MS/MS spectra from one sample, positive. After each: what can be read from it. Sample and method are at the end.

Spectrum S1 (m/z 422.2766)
79.0548:12[C6H7+] 81.0705:12[C6H9+] 83.0498:5[C5H7O+] 83.0861:24[C6H11+] 89.0602:9[C4H9O2+] 93.0703:8[C7H9+] 95.0494:5[C6H7O+] 95.0860:7[C7H11+] 97.1016:61[C7H13+] 98.1048:6 99.0445:7[C5H7O2+] 101.0601:6[C5H9O2+] 107.0859:23[C8H11+] 109.0652:5[C7H9O+] 109.1014:5[C8H13+] 111.0808:6[C7H11O+] 125.0962:92 126.0996:10 133.0863:5 135.0805:8[C9H11O+] 143.1066:15[C8H15O2+] 153.0909:12[C9H13O2+] 158.0813:6[C7H12NO3+] 171.1015:14[C9H15O3+] 189.1121:93[C9H17O4+] 190.1154:10 217.1433:100[C11H21O4+] 218.1467:15 227.1275:42[C12H19O4+ (C8H21NO4 lost)] 228.1315:7 245.1381:95[C12H21O5+ (C8H19NO3 lost)] 246.1416:16 369.2273:25[C20H33O6+ (2 H2O + NH3 lost)] 370.2308:6 387.2380:80[C20H35O7+ (H2O + NH3 lost)] 388.2418:25
Result: Ion formula probably C20H40NO8+. RT 229 s.

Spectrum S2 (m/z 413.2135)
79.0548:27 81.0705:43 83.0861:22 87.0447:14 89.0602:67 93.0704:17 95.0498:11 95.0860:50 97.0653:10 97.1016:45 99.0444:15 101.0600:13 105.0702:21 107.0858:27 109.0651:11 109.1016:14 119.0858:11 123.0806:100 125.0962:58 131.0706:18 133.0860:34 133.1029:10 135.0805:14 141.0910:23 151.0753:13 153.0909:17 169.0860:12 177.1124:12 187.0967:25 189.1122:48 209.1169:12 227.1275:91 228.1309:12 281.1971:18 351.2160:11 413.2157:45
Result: Small ions: 131.0706 C6H11O3+, 123.0806 C8H11O+, 119.0858 C9H11+, 109.1016 C8H13+, 109.0651 C7H9O+, 107.0858 C8H11+, 105.0702 C8H9+, 101.0600 C5H9O2+, 99.0444 C5H7O2+, 97.1016 C7H13+, 97.0653 C6H9O+, 95.0860 C7H11+, 95.0498 C6H7O+, 93.0704 C7H9+, 89.0602 C4H9O2+, 87.0447 C4H7O2+, 83.0861 C6H11+, 81.0705 C6H9+, 79.0548 C6H7+. Tentative formulas, best first: C19H34NaO8+ (100% of fragment height). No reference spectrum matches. RT 229 s.

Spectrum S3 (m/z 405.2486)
79.0548:14[C6H7+] 81.0705:12[C6H9+] 83.0497:5[C5H7O+] 83.0861:31[C6H11+] 89.0602:6[C4H9O2+] 96.0812:8 97.1016:73[C7H13+] 98.1048:6 101.0601:7[C5H9O2+] 101.0965:5[C6H13O+] 107.0858:25[C8H11+] 111.0443:8[C6H7O2+] 114.0915:7 125.0962:100 126.0995:10 129.0546:9[C6H9O3+] 135.0804:7[C9H11O+] 143.1066:14[C8H15O2+] 147.0650:7[C6H11O4+] 153.0909:12[C9H13O2+] 158.0811:15 171.1015:18[C9H15O3+] 189.1120:82[C9H17O4+] 190.1155:10 199.1328:6[C11H19O3+] 217.1432:54[C11H21O4+ (C9H16O4 lost)] 218.1464:8 227.1275:39[C12H19O4+ (C8H18O4 lost)] 228.1309:6 229.1436:6[C12H21O4+ (C8H16O4 lost)] 245.1381:53[C12H21O5+ (C8H16O3 lost)] 246.1416:8 369.2271:19[C20H33O6+ (2 H2O lost)] 370.2306:6 387.2373:62[C20H35O7+ (H2O lost)] 388.2410:19
Result: Ion formula probably C20H37O8+. RT 230 s.

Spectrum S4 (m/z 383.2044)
79.0550:28[C6H7+] 81.0704:56[C6H9+] 83.0497:26[C5H7O+] 83.0861:89[C6H11+] 89.0602:51[C4H9O2+] 93.0704:47[C7H9+] 95.0497:32[C6H7O+] 95.0860:74[C7H11+] 97.0654:31[C6H9O+] 97.1017:64[C7H13+] 99.0445:67[C5H7O2+] 99.0809:30[C6H11O+] 101.0601:26[C5H9O2+] 107.0859:54[C8H11+] 109.0653:30[C7H9O+] 109.1014:43[C8H13+] 111.0808:65[C7H11O+] 119.0857:30[C9H11+] 123.0807:45[C8H11O+] 125.0962:96 133.0860:26 133.1011:27 135.0805:46[C9H11O+] 139.0754:34[C8H11O2+] 143.1193:27 149.0962:28[C10H13O+] 153.0907:26[C9H13O2+] 157.0876:33 175.0986:60 189.1120:62[C9H17O4+ (C9H15NaO3 lost)] 213.1115:71[C11H17O4+ (C7H15NaO3 lost)] 227.1272:74[C12H19O4+ (C6H13NaO3 lost)] 282.2429:39 285.1300:43[C12H22NaO6+ (C6H10O lost)] 293.2113:24 383.2046:100[C18H32NaO7+ precursor]
Result: Tentatively Tributyl citrate, CCCCOC(=O)CC(O)(CC(=O)OCCCC)C(=O)OCCCC (C18H32O7, [M+Na]+). The call may need more than this one scan. RT 230 s.
Candidates for C18H32O7 [M+Na]+, with the chance of each: Tributyl citrate, CCCCOC(=O)CC(O)(CC(=O)OCCCC)C(=O)OCCCC (0.52); something else (0.48)

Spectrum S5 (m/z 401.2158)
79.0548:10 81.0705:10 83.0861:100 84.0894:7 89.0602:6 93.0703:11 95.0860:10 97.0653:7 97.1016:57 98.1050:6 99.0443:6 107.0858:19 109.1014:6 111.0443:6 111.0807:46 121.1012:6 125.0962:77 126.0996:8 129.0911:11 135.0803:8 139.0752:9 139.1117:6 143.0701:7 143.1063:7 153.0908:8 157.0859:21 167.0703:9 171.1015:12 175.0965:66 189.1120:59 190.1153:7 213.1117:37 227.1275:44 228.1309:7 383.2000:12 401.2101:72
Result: Small ions: 121.1012 C9H13+, 111.0807 C7H11O+, 111.0443 C6H7O2+, 109.1014 C8H13+, 107.0858 C8H11+, 99.0443 C5H7O2+, 97.1016 C7H13+, 97.0653 C6H9O+, 95.0860 C7H11+, 93.0703 C7H9+, 89.0602 C4H9O2+, 83.0861 C6H11+, 81.0705 C6H9+, 79.0548 C6H7+. Tentative formulas, best first: C20H33O8+ (97% of fragment height). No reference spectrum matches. RT 231 s.

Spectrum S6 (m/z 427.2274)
79.0548:2[C6H7+] 81.0705:4[C6H9+] 83.0498:2[C5H7O+] 83.0861:3[C6H11+] 87.0446:3[C4H7O2+] 89.0602:11[C4H9O2+] 93.0704:3[C7H9+] 95.0496:3[C6H7O+] 95.0860:4[C7H11+] 97.0652:3[C6H9O+] 97.1017:2[C7H13+] 99.0445:4[C5H7O2+] 101.0601:6[C5H9O2+] 103.0396:2[C4H7O3+] 105.0702:2[C8H9+] 107.0859:4[C8H11+] 109.0651:2[C7H9O+] 109.1014:2[C8H13+] 111.0807:2[C7H11O+] 119.0857:2[C9H11+] 121.1013:2[C9H13+] 123.0441:2[C7H7O2+] 123.0805:3[C8H11O+] 125.0963:5 133.0860:4 133.1011:2 135.0802:2[C9H11O+] 143.1195:2 147.1167:2[C11H15+] 149.0961:2[C10H13O+] 163.1116:2[C11H15O+] 165.0909:2[C10H13O2+] 183.1033:2 211.0938:4[C9H16NaO4+] 275.1316:2 427.2302:100[C20H36NaO8+ precursor]
Result: Ion formula probably C20H36NaO8+. RT 231 s.

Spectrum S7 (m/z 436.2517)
81.0705:13[C6H9+] 83.0861:33[C6H11+] 87.0446:10[C4H7O2+] 89.0602:36[C4H9O2+] 93.0704:9[C7H9+] 95.0859:10[C7H11+] 97.0651:10[C6H9O+] 97.1015:20[C7H13+] 101.0600:10[C5H9O2+] 107.0859:13[C8H11+] 109.0652:9[C7H9O+] 111.0445:8[C6H7O2+] 111.0807:20[C7H11O+] 115.0756:30[C6H11O2+] 121.1013:8[C9H13+] 125.0962:37 133.0860:18 139.0755:8[C8H11O2+] 152.1434:18[C10H18N+] 153.0909:8[C9H13O2+] 157.0860:14[C8H13O3+] 171.1035:8 173.0831:8 175.0966:32[C8H15O4+] 189.1120:35[C9H17O4+] 201.1120:13[C10H17O4+] 213.1118:65[C11H17O4+] 214.1187:10 227.1275:75[C12H19O4+] 228.1311:15 231.1220:26[C11H19O5+] 241.1470:13 245.1380:30[C12H21O5+ (C8H17NO4 lost)] 383.2060:24[C20H31O7+ (2 H2O + NH3 lost)] 401.2169:100[C20H33O8+ (H2O + NH3 lost)] 402.2200:28
Result: Ion formula probably C20H38NO9+. This scan alone may not settle the call. RT 231 s.

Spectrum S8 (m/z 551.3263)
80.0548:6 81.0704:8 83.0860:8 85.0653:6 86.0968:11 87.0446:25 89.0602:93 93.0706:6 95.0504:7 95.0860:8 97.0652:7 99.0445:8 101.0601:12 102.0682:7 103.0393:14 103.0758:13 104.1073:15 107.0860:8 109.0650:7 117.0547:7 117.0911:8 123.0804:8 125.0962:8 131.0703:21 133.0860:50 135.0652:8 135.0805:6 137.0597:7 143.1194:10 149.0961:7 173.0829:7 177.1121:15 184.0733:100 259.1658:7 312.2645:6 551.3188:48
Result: Small ions: 117.0911 C6H13O2+, 117.0547 C5H9O3+, 109.0650 C7H9O+, 107.0860 C8H11+, 104.1073 C5H14NO+, 103.0758 C5H11O2+, 103.0393 C4H7O3+, 101.0601 C5H9O2+, 99.0445 C5H7O2+, 97.0652 C6H9O+, 95.0860 C7H11+, 93.0706 C7H9+, 89.0602 C4H9O2+, 87.0446 C4H7O2+, 86.0968 C5H12N+, 85.0653 C5H9O+, 83.0860 C6H11+, 81.0704 C6H9+. Formula: undetermined. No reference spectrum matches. RT 232 s.

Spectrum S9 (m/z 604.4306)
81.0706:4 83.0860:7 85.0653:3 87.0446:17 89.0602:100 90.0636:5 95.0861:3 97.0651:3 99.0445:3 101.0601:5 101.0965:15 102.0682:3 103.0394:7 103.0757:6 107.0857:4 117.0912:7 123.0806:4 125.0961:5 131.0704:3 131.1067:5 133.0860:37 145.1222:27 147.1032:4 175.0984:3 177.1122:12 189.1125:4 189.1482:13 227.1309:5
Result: Small ions: 117.0912 C6H13O2+, 103.0757 C5H11O2+, 103.0394 C4H7O3+, 101.0965 C6H13O+, 101.0601 C5H9O2+, 89.0602 C4H9O2+, 87.0446 C4H7O2+, 83.0860 C6H11+. Tentative formulas, best first: C32H63NO7P+ (93% of fragment height). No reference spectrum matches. RT 232 s.

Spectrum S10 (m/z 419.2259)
81.0704:34[C6H9+] 83.0498:21[C5H7O+] 83.0861:73[C6H11+] 89.0603:64[C4H9O2+] 93.0703:26[C7H9+] 95.0860:63[C7H11+] 97.0653:19[C6H9O+] 97.1017:37[C7H13+] 99.0445:18[C5H7O2+] 101.0602:46[C5H9O2+] 103.0393:17[C4H7O3+] 107.0858:27[C8H11+] 109.0652:20[C7H9O+] 109.1015:26[C8H13+] 111.0444:44[C6H7O2+] 111.0807:30[C7H11O+] 115.0757:21[C6H11O2+] 123.0806:21[C8H11O+] 125.0963:76 129.0547:30[C6H9O3+] 133.0860:27 135.0805:17[C9H11O+] 167.0702:23[C9H11O3+] 175.0986:37 189.1120:69[C9H17O4+] 201.1117:37[C10H17O4+] 213.1151:63 215.1273:20[C11H19O4+] 227.1274:100[C12H19O4+ (C8H16O5 lost)] 229.1441:17[C12H21O4+ (C8H14O5 lost)] 231.1260:34 245.1379:67[C12H21O5+ (C8H14O4 lost)] 383.2134:19 385.2212:31 401.2174:66[C20H33O8+ (H2O lost)] 402.2216:20
Result: Ion formula probably C20H35O9+. RT 232 s.

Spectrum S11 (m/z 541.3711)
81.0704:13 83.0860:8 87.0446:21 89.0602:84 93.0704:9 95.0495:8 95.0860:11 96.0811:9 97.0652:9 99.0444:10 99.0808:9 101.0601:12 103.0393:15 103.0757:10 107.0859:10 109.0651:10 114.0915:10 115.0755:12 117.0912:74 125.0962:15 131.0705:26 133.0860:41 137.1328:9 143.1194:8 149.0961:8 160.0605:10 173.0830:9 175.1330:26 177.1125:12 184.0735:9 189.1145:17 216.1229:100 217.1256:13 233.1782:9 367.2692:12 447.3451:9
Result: Small ions: 137.1328 C10H17+, 131.0705 C6H11O3+, 117.0912 C6H13O2+, 114.0915 C6H12NO+, 109.0651 C7H9O+, 107.0859 C8H11+, 103.0757 C5H11O2+, 103.0393 C4H7O3+, 101.0601 C5H9O2+, 99.0808 C6H11O+, 99.0444 C5H7O2+, 97.0652 C6H9O+, 96.0811 C6H10N+, 95.0860 C7H11+, 95.0495 C6H7O+, 93.0704 C7H9+, 89.0602 C4H9O2+, 87.0446 C4H7O2+, 83.0860 C6H11+, 81.0704 C6H9+. Formula: undetermined. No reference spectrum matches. RT 233 s.

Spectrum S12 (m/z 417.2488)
81.0704:6[C6H9+] 83.0498:3[C5H7O+] 83.0860:5[C6H11+] 89.0602:5[C4H9O2+] 93.0703:4[C7H9+] 95.0860:5[C7H11+] 97.1016:3[C7H13+] 99.0445:5[C5H7O2+] 101.0603:3[C5H9O2+] 107.0859:4[C8H11+] 109.0651:4[C7H9O+] 109.1015:3[C8H13+] 119.0857:4[C9H11+] 123.0806:4[C8H11O+] 125.0977:6 167.0702:55[C9H11O3+] 168.0735:6 173.0597:10[C11H9O2+] 181.0495:26[C9H9O4+] 182.0529:3 189.1145:4 191.0703:13[C11H11O3+] 201.1119:3[C10H17O4+] 205.0856:4[C12H13O3+] 214.1437:4 227.1309:5 228.1593:6 233.0806:6 235.0962:3 313.1975:5 371.2403:18 372.2449:4 383.2135:3 387.1431:5 401.2186:4[C20H33O8+ (CH4 lost)] 417.2467:100[C21H37O8+ precursor]
Result: Ion formula probably C21H37O8+. The call may need more than this one scan. RT 234 s.

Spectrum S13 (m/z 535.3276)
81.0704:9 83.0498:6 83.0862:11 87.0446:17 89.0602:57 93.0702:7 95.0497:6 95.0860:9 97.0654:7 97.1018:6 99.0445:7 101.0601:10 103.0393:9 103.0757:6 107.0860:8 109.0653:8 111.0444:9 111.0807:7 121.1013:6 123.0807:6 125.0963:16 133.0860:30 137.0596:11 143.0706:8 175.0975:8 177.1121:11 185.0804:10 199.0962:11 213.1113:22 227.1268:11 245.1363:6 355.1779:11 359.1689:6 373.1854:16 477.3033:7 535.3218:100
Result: Tentative formulas, best first: C30H47O8+ (95% of fragment height). Assuming C30H47O8+: peaks explained: 373.1854 C18H29O8+, 359.1689 C17H27O8+, 227.1268 C12H19O4+, 213.1113 C11H17O4+, 199.0962 C10H15O4+, 185.0804 C9H13O4+, 175.0975 C8H15O4+, 143.0706 C7H11O3+, 137.0596 C8H9O2+, 123.0807 C8H11O+, 121.1013 C9H13+, 111.0807 C7H11O+, 111.0444 C6H7O2+, 109.0653 C7H9O+, 107.0860 C8H11+, 103.0757 C5H11O2+, 103.0393 C4H7O3+, 101.0601 C5H9O2+, 99.0445 C5H7O2+, 97.1018 C7H13+, 97.0654 C6H9O+, 95.0860 C7H11+, 95.0497 C6H7O+, 93.0702 C7H9+, 87.0446 C4H7O2+, 83.0862 C6H11+, 83.0498 C5H7O+, 81.0704 C6H9+. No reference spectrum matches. RT 234 s.

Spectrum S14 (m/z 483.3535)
89.0603:6[C4H9O2+] 99.0808:5[C6H11O+] 101.0965:3 115.0757:12[C6H11O2+] 117.0913:100[C6H13O2+] 118.0945:7 175.1328:30[C9H19O3+] 176.1365:3 233.1746:7[C12H25O4+] 447.3462:4
Result: Tentatively PPG (8), CC(O)COC(C)COC(C)COC(C)COC(C)COC(C)COC(C)COC(C)CO (C24H50O9, [M+H]+). RT 234 s.
Candidates for C24H50O9 [M+H]+, with the chance of each: PPG (8), CC(O)COC(C)COC(C)COC(C)COC(C)COC(C)COC(C)COC(C)CO (0.62); CC(O)COC(C)COC(C)COC(C)COCC(C)OCC(C)OCC(C)OCC(C)O (0.06); OCCCOCCCOCCCOCCCOCCCOCCCOCCCOCCCO (0.06); something else (0.26)

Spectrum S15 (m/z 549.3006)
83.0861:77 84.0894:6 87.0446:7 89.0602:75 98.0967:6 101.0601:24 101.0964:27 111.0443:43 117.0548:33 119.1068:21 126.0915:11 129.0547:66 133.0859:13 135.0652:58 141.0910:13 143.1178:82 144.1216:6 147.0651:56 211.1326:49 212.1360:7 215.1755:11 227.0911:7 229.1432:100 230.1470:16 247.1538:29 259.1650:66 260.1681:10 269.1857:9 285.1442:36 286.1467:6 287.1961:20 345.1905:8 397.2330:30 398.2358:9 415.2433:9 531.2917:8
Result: Tentative formulas, best first: C25H45N2O11+ (97% of fragment height); C29H45N2O6S+ (97% of fragment height). If right, neutral C25H44N2O11, [M+H]+. Assuming C25H45N2O11+: main product ions: 531.2917 C25H43N2O10+, 415.2433 C20H35N2O7+, 397.2330 C20H33N2O6+, 345.1905 C17H29O7+, 287.1961 C14H27N2O4+, 285.1442 C13H21N2O5+, 269.1857 C14H25N2O3+, 259.1650 C12H23N2O4+, 247.1538 C12H23O5+, 229.1432 C12H21O4+, 227.0911 C11H15O5+, 215.1755 C11H23N2O2+, 211.1326 C12H19O3+, 147.0651 C6H11O4+, 143.1178 C7H15N2O+, 141.0910 C8H13O2+, 135.0652 C5H11O4+, 129.0547 C6H9O3+, 126.0915 C7H12NO+, 119.1068 C6H15O2+, 117.0548 C5H9O3+, 111.0443 C6H7O2+, 101.0964 C6H13O+, 101.0601 C5H9O2+, 98.0967 C6H12N+, 89.0602 C4H9O2+, 87.0446 C4H7O2+, 83.0861 C6H11+. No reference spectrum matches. RT 234 s.

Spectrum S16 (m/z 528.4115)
81.0705:3 83.0861:4 87.0446:8[C4H7O2+] 89.0602:31[C4H9O2+] 99.0445:4 99.0809:5[C6H11O+] 101.0601:4 101.0965:7[C6H13O+] 103.0394:6[C4H7O3+] 107.0859:4 115.0756:11[C6H11O2+] 117.0913:100[C6H13O2+] 118.0945:7 125.0962:4 131.0704:5[C6H11O3+] 133.0860:13 137.1324:4 143.1066:4[C8H15O2+] 143.1179:10 145.1224:5[C8H17O2+] 175.1328:47[C9H19O3+] 176.1362:5 177.1125:4[C8H17O4+] 233.1745:17[C12H25O4+] 251.1852:4 261.2173:9 291.2174:4 447.3465:5 483.3530:11[C24H51O9+ (C2H7N lost)] 484.3571:3 528.4152:4[C26H58NO9+ precursor]
Result: Ion C26H58NO9+, likely [M+NH4]+ of C26H54O9; structure open. This scan alone may not settle the call. RT 235 s.
Candidates for C26H54O9 [M+NH4]+, with the chance of each: CCOCC(C)OCC(C)OCC(C)OCC(C)OCC(C)OCC(C)OCC(C)OCC(C)O (0.19); CCOC(C)COC(C)COC(C)COC(C)COC(C)COC(C)COC(C)COC(C)CO (0.12); something else (0.69)

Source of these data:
Source: Homo sapiens
Instrument: Q Exactive
Study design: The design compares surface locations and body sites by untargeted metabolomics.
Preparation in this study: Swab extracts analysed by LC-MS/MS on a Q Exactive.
Material: skin swab
Dataset: MS Human habitat Group 3
